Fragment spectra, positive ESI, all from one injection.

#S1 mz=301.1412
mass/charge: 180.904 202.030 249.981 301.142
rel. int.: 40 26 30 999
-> Ion formula probably C16H22NaO4+.

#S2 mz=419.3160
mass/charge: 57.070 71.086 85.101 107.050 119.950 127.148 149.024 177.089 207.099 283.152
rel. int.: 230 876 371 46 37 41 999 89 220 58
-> Ranked ion formulas (unconfirmed): C26H43O4+ (score 0.88, explains 72%). Top candidate: [M+H]+ of C26H42O4. If C26H43O4+: peaks explained: 149.024 C8H5O3+, 127.148 C9H19+, 107.050 C7H7O+, 85.101 C6H13+, 71.086 C5H11+, 57.070 C4H9+. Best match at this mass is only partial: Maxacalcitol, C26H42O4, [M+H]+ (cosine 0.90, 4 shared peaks).

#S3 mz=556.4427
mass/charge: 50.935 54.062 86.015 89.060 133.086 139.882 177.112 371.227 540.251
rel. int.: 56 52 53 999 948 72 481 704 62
annotation: - - - [C4H9O2+] [C6H13O3+] - [C8H17O4+] [C16H35O9+] -
-> Likely Octaethylene glycol monododecyl ether, CCCCCCCCCCCCOCCOCCOCCOCCOCCOCCOCCOCCO or a close isomer (C28H58O9, [M+NH4]+). Confidence 0.75.
Structure candidates for C28H58O9 [M+NH4]+, most likely first: Octaethylene glycol monododecyl ether, CCCCCCCCCCCCOCCOCCOCCOCCOCCOCCOCCOCCO (0.75) | something else (0.25)

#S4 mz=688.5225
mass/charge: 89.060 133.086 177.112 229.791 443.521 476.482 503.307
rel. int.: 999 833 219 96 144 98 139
annotation: [C4H9O2+] [C6H13O3+] [C8H17O4+] - - [C32H62NO+] [C22H47O12+]
-> Likely formula C34H70O12 ([M+NH4]+, ion C34H74NO12+). Confidence 0.87.
Structure candidates for C34H70O12 [M+NH4]+, most likely first: CCCCCCCCCCCCOCCOCCOCCOCCOCCOCCOCCOCCOCCOCCOCCO (0.36) | CCCCCCCCCCC(C)OCCOCCOCCOCCOCCOCCOCCOCCOCCOCCOCCO (in silico) (0.04) | something else (0.60)

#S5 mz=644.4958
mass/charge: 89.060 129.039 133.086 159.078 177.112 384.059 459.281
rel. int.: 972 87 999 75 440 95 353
annotation: [C4H9O2+] - [C6H13O3+] - [C8H17O4+] - [C20H43O11+]
-> Likely formula C32H66O11 ([M+NH4]+, ion C32H70NO11+). Confidence 0.88.
Structure candidates for C32H66O11 [M+NH4]+, most likely first: CCCCCCCCCCCCOCCOCCOCCOCCOCCOCCOCCOCCOCCOCCO (0.37) | CC(C)CC(C)CC(CC(C)C)OCCOCCOCCOCCOCCOCCOCCOCCOCCOCCO (0.06) | CCCCCCCCCCC(C)OCCOCCOCCOCCOCCOCCOCCOCCOCCOCCO (in silico) (0.04) | something else (0.53)

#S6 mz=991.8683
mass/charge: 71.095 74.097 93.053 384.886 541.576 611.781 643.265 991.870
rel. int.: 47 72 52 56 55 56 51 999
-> Ion formula probably C63H116NaO6+. A better scan would help confirm this.

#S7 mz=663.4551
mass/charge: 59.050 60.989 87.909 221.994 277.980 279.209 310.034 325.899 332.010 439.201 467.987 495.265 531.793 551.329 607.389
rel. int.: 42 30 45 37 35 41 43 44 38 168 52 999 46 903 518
annotation: [C3H7O+] - - - - [C14H32O3P+] - - - - - [C30H40O4P+] - [C34H48O4P+] [C38H56O4P+ (C4H8 lost)]
-> Likely Tris(2,4-di-tert-butylphenyl)phosphate, CC(C)(C)c1ccc(OP(=O)(Oc2ccc(C(C)(C)C)cc2C(C)(C)C)Oc2ccc(C(C)(C)C)cc2C(C)(C)C)c(C(C)(C)C)c1 (C42H63O4P, [M+H]+). Likely class: Organic phosphoric acids and derivatives. Confidence 0.79.
Structure candidates for C42H63O4P [M+H]+, most likely first: Tris(2,4-di-tert-butylphenyl)phosphate, CC(C)(C)c1ccc(OP(=O)(Oc2ccc(C(C)(C)C)cc2C(C)(C)C)Oc2ccc(C(C)(C)C)cc2C(C)(C)C)c(C(C)(C)C)c1 (0.79) | tris(3,5-ditert-butylphenyl) phosphate, CC(C)(C)c1cc(OP(=O)(Oc2cc(C(C)(C)C)cc(C(C)(C)C)c2)Oc2cc(C(C)(C)C)cc(C(C)(C)C)c2)cc(C(C)(C)C)c1 (0.04) | something else (0.17)

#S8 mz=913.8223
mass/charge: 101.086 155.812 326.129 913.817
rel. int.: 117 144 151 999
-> The ion is C57H110NaO6+. Another ion of the same compound would help confirm this.

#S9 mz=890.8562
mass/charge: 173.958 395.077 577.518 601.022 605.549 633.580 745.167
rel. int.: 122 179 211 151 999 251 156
annotation: - - [C37H69O4+] - [C39H73O4+] [C41H77O4+] -
-> Ion formula probably C57H112NO5+. A better scan would help confirm this. Confidence 0.72.

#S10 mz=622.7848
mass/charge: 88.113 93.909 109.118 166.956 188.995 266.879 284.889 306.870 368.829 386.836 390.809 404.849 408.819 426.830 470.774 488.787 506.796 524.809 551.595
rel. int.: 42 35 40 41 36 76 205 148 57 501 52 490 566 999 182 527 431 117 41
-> Likely inorganic or metal-containing ion. Confidence 0.80.

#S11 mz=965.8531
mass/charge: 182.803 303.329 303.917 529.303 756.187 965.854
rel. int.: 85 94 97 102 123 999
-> The ion is C61H114NaO6+. A better scan would help confirm this.

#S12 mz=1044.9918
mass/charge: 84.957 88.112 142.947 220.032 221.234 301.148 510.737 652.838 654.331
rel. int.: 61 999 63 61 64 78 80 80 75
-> Ion formula probably C67H130NO6+. Confidence 0.60.

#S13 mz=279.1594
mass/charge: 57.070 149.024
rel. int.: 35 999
annotation: - [C8H5O3+]
-> [M+H]+ of C16H22O4; a weak lead is Dibutyl phthalate, CCCCOC(=O)c1ccccc1C(=O)OCCCC or something close to it. Confidence 0.52.
Structure candidates for C16H22O4 [M+H]+, most likely first: Dibutyl phthalate, CCCCOC(=O)c1ccccc1C(=O)OCCCC (0.41) | Diisobutyl phthalate, CC(C)COC(=O)c1ccccc1C(=O)OCC(C)C (0.10) | Octyl hydrogen phthalate, CCCCCCCCOC(=O)c1ccccc1C(=O)O (0.07) | something else (0.42)

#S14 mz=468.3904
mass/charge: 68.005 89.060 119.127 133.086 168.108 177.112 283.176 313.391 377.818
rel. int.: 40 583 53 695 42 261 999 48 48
annotation: - - - - - - [C12H27O7+] - -
-> Likely formula C24H50O7 ([M+NH4]+, ion C24H54NO7+). Confidence 0.88.
Structure candidates for C24H50O7 [M+NH4]+, most likely first: Hexaethylene glycol monododecyl ether, CCCCCCCCCCCCOCCOCCOCCOCCOCCOCCO (0.15) | CCCCCCCCCCC(C)OCCOCCOCCOCCOCCOCCO (in silico) (0.05) | CCCCCCCC(CCCC)OCCOCCOCCOCCOCCOCCO (0.04) | something else (0.76)

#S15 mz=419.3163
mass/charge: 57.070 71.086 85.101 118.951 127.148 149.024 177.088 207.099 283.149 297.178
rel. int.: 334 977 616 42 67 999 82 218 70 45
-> Ranked ion formulas (unconfirmed): C26H43O4+ (score 0.83, explains 72%). Top candidate: [M+H]+ of C26H42O4. If C26H43O4+: peaks explained: 149.024 C8H5O3+, 127.148 C9H19+, 85.101 C6H13+, 71.086 C5H11+, 57.070 C4H9+.

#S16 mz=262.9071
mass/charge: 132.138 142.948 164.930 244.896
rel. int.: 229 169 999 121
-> Likely inorganic or metal-containing ion. Confidence 0.80.

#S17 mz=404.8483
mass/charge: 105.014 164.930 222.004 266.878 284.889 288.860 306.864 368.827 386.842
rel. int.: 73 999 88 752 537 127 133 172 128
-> Likely inorganic or metal-containing ion. Confidence 0.80.

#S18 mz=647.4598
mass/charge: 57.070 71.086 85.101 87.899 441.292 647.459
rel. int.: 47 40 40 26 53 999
annotation: [C4H9+] [C5H11+] [C6H13+] - - [C42H64O3P+ (precursor)]
-> Ion formula probably C42H64O3P+. Confidence 0.83.
Structure candidates for C42H63O3P [M+H]+, most likely first: CCC(Cc1ccc(OP(=O)(Oc2ccc(CC(CC)C(C)(C)C)cc2)c2ccc(CC(CC)C(C)(C)C)cc2)cc1)C(C)(C)C (0.12) | tris(4-octylphenyl) phosphite, CCCCCCCCc1ccc(OP(Oc2ccc(CCCCCCCC)cc2)Oc2ccc(CCCCCCCC)cc2)cc1 (0.05) | tris[2-(2-ethylhexyl)phenyl] phosphite, CCCCC(CC)Cc1ccccc1OP(Oc1ccccc1CC(CC)CCCC)Oc1ccccc1CC(CC)CCCC (0.04) | something else (0.79)

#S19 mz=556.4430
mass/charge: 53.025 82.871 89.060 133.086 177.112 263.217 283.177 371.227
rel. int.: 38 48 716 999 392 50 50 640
annotation: - - [C4H9O2+] [C6H13O3+] [C8H17O4+] - [C12H27O7+] [C16H35O9+]
-> Likely Octaethylene glycol monododecyl ether, CCCCCCCCCCCCOCCOCCOCCOCCOCCOCCOCCOCCO or a close isomer (C28H58O9, [M+NH4]+). Confidence 0.75.
Structure candidates for C28H58O9 [M+NH4]+, most likely first: Octaethylene glycol monododecyl ether, CCCCCCCCCCCCOCCOCCOCCOCCOCCOCCOCCOCCO (0.75) | something else (0.25)

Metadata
Source: Homo sapiens
Mass spectrometer: Thermo Q Exactive Orbitrap
Preparation in this study: Monophasic extraction from cell plates with butanol-methanol 1:1; reversed-phase Acquity CSH C18 (100 x 2.1 mm, 1.7 um) LC, Thermo Q Exactive Orbitrap, positive mode.
Study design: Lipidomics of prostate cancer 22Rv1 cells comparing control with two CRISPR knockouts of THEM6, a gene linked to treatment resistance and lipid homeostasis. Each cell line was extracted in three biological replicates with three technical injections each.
Genotype: wild type control
Material: prostate cancer cells
Extract: butanol-methanol 1:1
Strain: 22Rv1
Dataset: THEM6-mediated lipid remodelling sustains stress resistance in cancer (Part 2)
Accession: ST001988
